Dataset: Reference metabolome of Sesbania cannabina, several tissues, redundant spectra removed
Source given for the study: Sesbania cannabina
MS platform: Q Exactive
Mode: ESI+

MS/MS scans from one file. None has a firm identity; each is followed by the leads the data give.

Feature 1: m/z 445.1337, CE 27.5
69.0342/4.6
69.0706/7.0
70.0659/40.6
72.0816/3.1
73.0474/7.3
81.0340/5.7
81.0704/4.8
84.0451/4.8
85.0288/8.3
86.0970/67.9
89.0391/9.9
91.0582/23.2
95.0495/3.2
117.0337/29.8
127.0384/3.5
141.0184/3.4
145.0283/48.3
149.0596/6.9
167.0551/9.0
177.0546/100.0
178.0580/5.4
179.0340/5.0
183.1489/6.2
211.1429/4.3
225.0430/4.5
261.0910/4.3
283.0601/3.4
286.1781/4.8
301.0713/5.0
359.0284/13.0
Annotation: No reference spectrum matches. No formula scored well. Fragments with one fitting formula: 89.0391 C7H5+, 86.0970 C5H12N+, 85.0288 C4H5O2+, 81.0340 C5H5O+.

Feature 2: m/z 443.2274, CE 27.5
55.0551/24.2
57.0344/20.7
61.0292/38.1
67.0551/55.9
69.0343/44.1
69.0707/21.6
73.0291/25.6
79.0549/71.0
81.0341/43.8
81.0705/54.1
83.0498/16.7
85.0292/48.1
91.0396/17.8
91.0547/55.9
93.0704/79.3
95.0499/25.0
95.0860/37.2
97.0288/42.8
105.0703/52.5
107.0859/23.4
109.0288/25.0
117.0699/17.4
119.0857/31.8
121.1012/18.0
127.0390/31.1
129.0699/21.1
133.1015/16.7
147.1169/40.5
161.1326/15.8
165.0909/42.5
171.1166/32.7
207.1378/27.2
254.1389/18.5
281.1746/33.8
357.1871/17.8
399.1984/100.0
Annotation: Composition C22H35O9+; not identified further. (p = 0.98).
Peak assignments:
  55.0551 C4H7+
  57.0344 C3H5O+
  61.0292 C2H5O2+
  67.0551 C5H7+
  69.0343 C4H5O+
  69.0707 C5H9+
  73.0291 C3H5O2+
  79.0549 C6H7+
  81.0341 C5H5O+
  81.0705 C6H9+
  83.0498 C5H7O+
  85.0292 C4H5O2+
  91.0396 C3H7O3+
  91.0547 C7H7+
  93.0704 C7H9+
  95.0499 C6H7O+
  95.0860 C7H11+
  97.0288 C5H5O2+
  105.0703 C8H9+
  107.0859 C8H11+
  109.0288 C6H5O2+
  117.0699 C9H9+
  119.0857 C9H11+
  121.1012 C9H13+
  127.0390 C6H7O3+
  129.0699 C10H9+
  133.1015 C10H13+
  147.1169 C11H15+
  161.1326 C12H17+
  165.0909 C10H13O2+
  171.1166 C13H15+
  207.1378 C13H19O2+
  281.1746 C16H25O4+

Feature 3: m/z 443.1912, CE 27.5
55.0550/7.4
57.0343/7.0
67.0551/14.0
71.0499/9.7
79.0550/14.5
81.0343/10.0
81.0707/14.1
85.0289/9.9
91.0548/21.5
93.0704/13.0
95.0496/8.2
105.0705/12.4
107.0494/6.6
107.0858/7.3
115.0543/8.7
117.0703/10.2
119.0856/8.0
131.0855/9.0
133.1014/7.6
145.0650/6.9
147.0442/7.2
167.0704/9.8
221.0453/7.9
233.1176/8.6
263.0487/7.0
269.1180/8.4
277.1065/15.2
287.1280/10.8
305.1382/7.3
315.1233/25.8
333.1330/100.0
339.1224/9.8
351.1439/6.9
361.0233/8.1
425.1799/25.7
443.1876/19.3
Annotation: Likely formula C21H30O10 ([M+H]+, ion C21H31O10+). (p = 0.87).
Peak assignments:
  55.0550 C4H7+
  57.0343 C3H5O+
  67.0551 C5H7+
  71.0499 C4H7O+
  79.0550 C6H7+
  81.0343 C5H5O+
  81.0707 C6H9+
  85.0289 C4H5O2+
  91.0548 C7H7+
  93.0704 C7H9+
  95.0496 C6H7O+
  105.0705 C8H9+
  107.0494 C7H7O+
  107.0858 C8H11+
  115.0543 C9H7+
  117.0703 C9H9+
  119.0856 C9H11+
  131.0855 C10H11+
  133.1014 C10H13+
  145.0650 C10H9O+
  147.0442 C9H7O2+
  167.0704 C9H11O3+
  221.0453 C11H9O5+
  233.1176 C14H17O3+
  277.1065 C15H17O5+
  305.1382 C17H21O5+
  315.1233 C18H19O5+
  333.1330 C18H21O6+
  339.1224 C20H19O5+
  351.1439 C18H23O7+
  425.1799 C21H29O9+
  443.1876 C21H31O10+ (precursor)

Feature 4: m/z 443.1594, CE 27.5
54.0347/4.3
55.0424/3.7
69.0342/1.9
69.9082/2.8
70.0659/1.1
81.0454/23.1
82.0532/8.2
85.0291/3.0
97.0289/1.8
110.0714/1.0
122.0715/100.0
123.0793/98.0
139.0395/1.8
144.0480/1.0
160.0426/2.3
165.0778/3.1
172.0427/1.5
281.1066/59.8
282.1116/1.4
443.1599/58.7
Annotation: Best ion formula, uncertain: C18H27N4O7S+. (p = 0.67).
Ranked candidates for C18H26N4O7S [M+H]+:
  Cc1ncc(Cn2c(C)c(CCOC3OC(CO)C(O)C(O)C3O)sc2=O)c(N)n1 (in silico), p=0.17
  something else, p=0.83
Peak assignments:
  54.0347 C3H4N+
  81.0454 C4H5N2+
  122.0715 C6H8N3+
  123.0793 C6H9N3+•
  281.1066 C12H17N4O2S+
  443.1599 C18H27N4O7S+ (precursor)

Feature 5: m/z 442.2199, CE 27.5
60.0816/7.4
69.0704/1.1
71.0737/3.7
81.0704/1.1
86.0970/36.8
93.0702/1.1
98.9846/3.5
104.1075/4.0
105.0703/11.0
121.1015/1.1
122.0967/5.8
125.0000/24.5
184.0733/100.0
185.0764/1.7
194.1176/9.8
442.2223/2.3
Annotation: Likely formula C18H36NO9P ([M+H]+, ion C18H37NO9P+). Likely class: Glycerophospholipids. (p = 0.86).
Peak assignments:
  60.0816 C3H10N+
  86.0970 C5H12N+
  104.1075 C5H14NO+
  105.0703 C8H9+
  122.0967 C8H12N+
  125.0000 C2H6O4P+
  184.0733 C5H15NO4P+
  194.1176 C11H16NO2+
  442.2223 C18H37NO9P+ (precursor)

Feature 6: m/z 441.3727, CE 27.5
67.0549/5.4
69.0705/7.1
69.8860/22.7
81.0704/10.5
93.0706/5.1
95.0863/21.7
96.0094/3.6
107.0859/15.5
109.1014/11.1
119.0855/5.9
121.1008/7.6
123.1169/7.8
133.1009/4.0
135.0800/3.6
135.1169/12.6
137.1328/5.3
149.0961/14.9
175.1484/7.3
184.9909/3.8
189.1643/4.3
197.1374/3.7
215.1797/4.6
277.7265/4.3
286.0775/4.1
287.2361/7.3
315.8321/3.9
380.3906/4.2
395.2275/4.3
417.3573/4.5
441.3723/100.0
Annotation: Likely formula C30H48O2 ([M+H]+, ion C30H49O2+). (p = 0.91).
Ranked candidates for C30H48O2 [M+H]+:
  11-oxo-alpha-amyrin, CC1CCC2(C)CCC3(C)C(=CC(=O)C4C5(C)CCC(O)C(C)(C)C5CCC43C)C2C1C, p=0.16
  11-oxo-beta-amyrin, CC1(C)CCC2(C)CCC3(C)C(=CC(=O)C4C5(C)CCC(O)C(C)(C)C5CCC43C)C2C1, p=0.16
  something else, p=0.68
Peak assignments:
  67.0549 C5H7+
  69.0705 C5H9+
  81.0704 C6H9+
  93.0706 C7H9+
  95.0863 C7H11+
  107.0859 C8H11+
  109.1014 C8H13+
  119.0855 C9H11+
  121.1008 C9H13+
  123.1169 C9H15+
  133.1009 C10H13+
  135.0800 C9H11O+
  135.1169 C10H15+
  137.1328 C10H17+
  149.0961 C10H13O+
  175.1484 C13H19+
  189.1643 C14H21+
  215.1797 C16H23+
  287.2361 C20H31O+
  441.3723 C30H49O2+ (precursor)

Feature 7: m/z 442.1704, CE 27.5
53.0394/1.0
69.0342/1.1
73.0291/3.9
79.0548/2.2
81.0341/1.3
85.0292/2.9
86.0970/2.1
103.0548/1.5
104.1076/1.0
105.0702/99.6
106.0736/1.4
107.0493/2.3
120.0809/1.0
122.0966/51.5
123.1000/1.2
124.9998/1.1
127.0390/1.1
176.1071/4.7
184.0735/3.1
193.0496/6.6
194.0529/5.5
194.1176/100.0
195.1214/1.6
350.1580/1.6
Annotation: Best ion formula, uncertain: C20H28NO10+. (p = 0.74).
Peak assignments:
  105.0702 C8H9+
  122.0966 C8H12N+
  176.1071 C11H14NO+
  193.0496 C10H9O4+
  194.1176 C11H16NO2+

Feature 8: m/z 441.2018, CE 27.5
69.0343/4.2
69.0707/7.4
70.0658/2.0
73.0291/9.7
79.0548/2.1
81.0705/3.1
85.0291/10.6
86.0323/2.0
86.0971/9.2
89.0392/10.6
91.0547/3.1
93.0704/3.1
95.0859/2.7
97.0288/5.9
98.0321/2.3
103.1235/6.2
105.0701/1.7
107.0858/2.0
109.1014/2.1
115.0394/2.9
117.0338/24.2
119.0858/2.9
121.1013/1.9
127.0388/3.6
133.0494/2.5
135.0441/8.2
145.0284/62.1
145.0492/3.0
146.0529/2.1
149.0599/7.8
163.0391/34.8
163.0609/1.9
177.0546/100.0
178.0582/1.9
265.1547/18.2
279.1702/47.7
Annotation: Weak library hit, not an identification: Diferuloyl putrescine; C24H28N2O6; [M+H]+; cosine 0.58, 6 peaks. Candidate ion formulas, none certain: C24H29N2O6+ (79% of fragment height). Top candidate: [M+H]+ of C24H28N2O6. Assuming C24H29N2O6+: fragment formulas: 279.1702 C15H23N2O3+, 265.1547 C14H21N2O3+, 177.0546 C10H9O3+, 163.0391 C9H7O3+, 149.0599 C9H9O2+, 145.0284 C9H5O2+, 135.0441 C8H7O2+, 117.0338 C8H5O+, 103.1235 C5H15N2+, 97.0288 C5H5O2+, 89.0392 C7H5+, 86.0971 C5H12N+, 85.0291 C4H5O2+, 73.0291 C3H5O2+, 69.0707 C5H9+, 69.0343 C4H5O+.

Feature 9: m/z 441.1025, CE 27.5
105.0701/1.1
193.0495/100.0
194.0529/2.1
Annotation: Best ion formula, uncertain: C19H21O12+. (p = 0.79).
Peak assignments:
  193.0495 C10H9O4+

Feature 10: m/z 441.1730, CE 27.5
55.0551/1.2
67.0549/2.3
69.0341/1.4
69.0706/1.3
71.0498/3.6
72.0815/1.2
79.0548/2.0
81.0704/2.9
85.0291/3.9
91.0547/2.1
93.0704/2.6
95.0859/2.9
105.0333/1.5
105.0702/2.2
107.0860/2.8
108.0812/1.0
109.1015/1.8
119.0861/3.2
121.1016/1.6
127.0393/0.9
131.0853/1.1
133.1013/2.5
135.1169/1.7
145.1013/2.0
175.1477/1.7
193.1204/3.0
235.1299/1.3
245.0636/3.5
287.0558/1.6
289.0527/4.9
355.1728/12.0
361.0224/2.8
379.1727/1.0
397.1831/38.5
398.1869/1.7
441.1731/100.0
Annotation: Best ion formula, uncertain: C19H30NaO10+. This spectrum alone may not be enough to confirm it. (p = 0.62).
Peak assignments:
  67.0549 C5H7+
  71.0498 C4H7O+
  79.0548 C6H7+
  81.0704 C6H9+
  85.0291 C4H5O2+
  91.0547 C7H7+
  93.0704 C7H9+
  95.0859 C7H11+
  105.0702 C8H9+
  107.0860 C8H11+
  109.1015 C8H13+
  119.0861 C9H11+
  121.1016 C9H13+
  133.1013 C10H13+
  135.1169 C10H15+
  145.1013 C11H13+
  175.1477 C13H19+
  193.1204 C10H18NaO2+
  245.0636 C8H14NaO7+
  289.0527 C9H14NaO9+
  355.1728 C16H28NaO7+
  397.1831 C18H30NaO8+
  441.1731 C19H30NaO10+ (precursor)

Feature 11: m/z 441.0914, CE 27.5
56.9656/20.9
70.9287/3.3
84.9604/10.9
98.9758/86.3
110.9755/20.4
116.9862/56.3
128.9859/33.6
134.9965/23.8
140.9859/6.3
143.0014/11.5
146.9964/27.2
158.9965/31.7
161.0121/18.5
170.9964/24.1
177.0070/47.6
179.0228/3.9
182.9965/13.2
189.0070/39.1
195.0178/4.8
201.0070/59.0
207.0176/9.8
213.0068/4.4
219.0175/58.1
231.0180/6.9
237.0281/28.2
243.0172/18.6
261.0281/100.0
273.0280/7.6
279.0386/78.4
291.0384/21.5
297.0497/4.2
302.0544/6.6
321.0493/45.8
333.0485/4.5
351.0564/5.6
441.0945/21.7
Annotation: Likely metal adduct ion. (p = 0.61)

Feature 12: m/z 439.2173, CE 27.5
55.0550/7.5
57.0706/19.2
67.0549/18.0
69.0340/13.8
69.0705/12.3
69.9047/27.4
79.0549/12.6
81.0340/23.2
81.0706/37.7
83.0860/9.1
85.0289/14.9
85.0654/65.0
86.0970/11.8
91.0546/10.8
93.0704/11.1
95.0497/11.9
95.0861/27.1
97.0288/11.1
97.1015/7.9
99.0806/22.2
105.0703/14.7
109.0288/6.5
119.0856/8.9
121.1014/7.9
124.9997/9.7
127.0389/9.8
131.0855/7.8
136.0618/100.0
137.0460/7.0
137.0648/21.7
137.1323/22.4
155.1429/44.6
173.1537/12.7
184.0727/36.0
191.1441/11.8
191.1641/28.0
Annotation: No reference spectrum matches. No formula scored well. Fragments with one fitting formula: 173.1537 C10H21O2+, 155.1429 C10H19O+, 137.1323 C10H17+, 137.0460 C5H5N4O+, 136.0618 C5H6N5+, 131.0855 C10H11+, 127.0389 C6H7O3+, 121.1014 C9H13+, 119.0856 C9H11+, 109.0288 C6H5O2+, 105.0703 C8H9+, 99.0806 C6H11O+, 97.1015 C7H13+, 97.0288 C5H5O2+, 95.0861 C7H11+, 95.0497 C6H7O+, 93.0704 C7H9+, 91.0546 C7H7+, 86.0970 C5H12N+, 85.0289 C4H5O2+, 83.0860 C6H11+, 81.0340 C5H5O+, 69.0340 C4H5O+.

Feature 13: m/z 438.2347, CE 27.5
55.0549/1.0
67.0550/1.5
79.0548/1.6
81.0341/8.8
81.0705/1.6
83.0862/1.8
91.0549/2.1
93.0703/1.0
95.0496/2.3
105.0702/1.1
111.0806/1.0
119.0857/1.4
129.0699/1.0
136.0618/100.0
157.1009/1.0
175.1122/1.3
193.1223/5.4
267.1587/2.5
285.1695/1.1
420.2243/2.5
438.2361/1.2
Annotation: Likely formula C20H31N5O6 ([M+H]+, ion C20H32N5O6+). (p = 0.83).
Peak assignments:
  81.0341 C5H5O+
  136.0618 C5H6N5+
  193.1223 C12H17O2+
  438.2361 C20H32N5O6+ (precursor)

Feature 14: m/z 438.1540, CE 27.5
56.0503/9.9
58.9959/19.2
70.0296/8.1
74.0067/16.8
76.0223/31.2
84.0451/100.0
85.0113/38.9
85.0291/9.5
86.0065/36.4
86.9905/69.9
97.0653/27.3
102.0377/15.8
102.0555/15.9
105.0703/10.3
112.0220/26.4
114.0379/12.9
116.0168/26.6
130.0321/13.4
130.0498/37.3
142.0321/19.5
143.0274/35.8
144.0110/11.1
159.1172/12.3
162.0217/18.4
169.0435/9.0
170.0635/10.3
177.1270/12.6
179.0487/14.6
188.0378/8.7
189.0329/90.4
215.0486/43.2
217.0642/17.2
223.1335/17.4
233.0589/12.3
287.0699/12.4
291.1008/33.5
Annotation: Likely formula C16H27N3O9S ([M+H]+, ion C16H28N3O9S+). (p = 0.77).
Peak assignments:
  56.0503 C3H6N+
  58.9959 C2H3S+
  70.0296 C3H4NO+
  74.0067 C2H4NS+
  76.0223 C2H6NS+
  84.0451 C4H6NO+
  85.0113 C4H5S+
  85.0291 C4H5O2+
  86.0065 C3H4NS+
  86.9905 C3H3OS+
  97.0653 C6H9O+
  102.0377 C4H8NS+
  102.0555 C4H8NO2+
  105.0703 C8H9+
  112.0220 C5H6NS+
  114.0379 C5H8NS+
  116.0168 C4H6NOS+
  130.0321 C5H8NOS+
  130.0498 C5H8NO3+
  142.0321 C6H8NOS+
  143.0274 C5H7N2OS+
  144.0110 C5H6NO2S+
  159.1172 C12H15+
  162.0217 C5H8NO3S+
  169.0435 C7H9N2OS+
  170.0635 C8H12NOS+
  177.1270 C12H17O+
  188.0378 C7H10NO3S+
  223.1335 C13H19O3+
  287.0699 C11H15N2O5S+
  291.1008 C11H19N2O5S+

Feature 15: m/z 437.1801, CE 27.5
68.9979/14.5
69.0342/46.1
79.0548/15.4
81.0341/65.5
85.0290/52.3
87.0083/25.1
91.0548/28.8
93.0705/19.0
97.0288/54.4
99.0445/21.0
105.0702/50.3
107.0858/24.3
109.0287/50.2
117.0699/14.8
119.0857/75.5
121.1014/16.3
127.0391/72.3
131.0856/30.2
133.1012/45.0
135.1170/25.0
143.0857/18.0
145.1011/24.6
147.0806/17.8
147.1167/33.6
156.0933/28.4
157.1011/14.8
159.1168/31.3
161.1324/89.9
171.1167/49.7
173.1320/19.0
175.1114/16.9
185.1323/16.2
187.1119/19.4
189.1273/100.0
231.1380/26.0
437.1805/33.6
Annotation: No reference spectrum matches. Candidate ion formulas, none certain: C22H29O9+ (85% of fragment height). Top candidate: [M+H]+ of C22H28O9. Assuming C22H29O9+: fragment formulas: 231.1380 C15H19O2+, 189.1273 C13H17O+, 187.1119 C13H15O+, 185.1323 C14H17+, 175.1114 C12H15O+, 173.1320 C13H17+, 171.1167 C13H15+, 161.1324 C12H17+, 159.1168 C12H15+, 157.1011 C12H13+, 147.1167 C11H15+, 147.0806 C10H11O+, 145.1011 C11H13+, 143.0857 C11H11+, 135.1170 C10H15+, 133.1012 C10H13+, 131.0856 C10H11+, 127.0391 C6H7O3+, 121.1014 C9H13+, 119.0857 C9H11+, 117.0699 C9H9+, 109.0287 C6H5O2+, 107.0858 C8H11+, 105.0702 C8H9+, 99.0445 C5H7O2+, 97.0288 C5H5O2+, 93.0705 C7H9+, 91.0548 C7H7+, 87.0083 C3H3O3+, 85.0290 C4H5O2+, 81.0341 C5H5O+, 79.0548 C6H7+, 69.0342 C4H5O+, 68.9979 C3HO2+.

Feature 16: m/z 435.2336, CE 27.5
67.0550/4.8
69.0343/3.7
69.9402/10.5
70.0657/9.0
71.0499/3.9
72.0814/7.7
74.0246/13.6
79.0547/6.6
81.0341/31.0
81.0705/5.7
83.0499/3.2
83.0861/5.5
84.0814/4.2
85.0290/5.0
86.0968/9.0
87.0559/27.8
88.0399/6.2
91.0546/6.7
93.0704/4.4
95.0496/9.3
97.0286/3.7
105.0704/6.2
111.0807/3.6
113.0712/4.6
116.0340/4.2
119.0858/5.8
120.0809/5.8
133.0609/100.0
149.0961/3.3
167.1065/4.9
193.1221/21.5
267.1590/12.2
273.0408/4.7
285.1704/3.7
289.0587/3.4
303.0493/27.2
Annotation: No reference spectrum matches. No formula scored well. Fragments with one fitting formula: 120.0809 C8H10N+, 119.0858 C9H11+, 105.0704 C8H9+, 95.0496 C6H7O+, 91.0546 C7H7+, 88.0399 C3H6NO2+, 86.0968 C5H12N+, 83.0861 C6H11+, 79.0547 C6H7+, 72.0814 C4H10N+, 70.0657 C4H8N+.
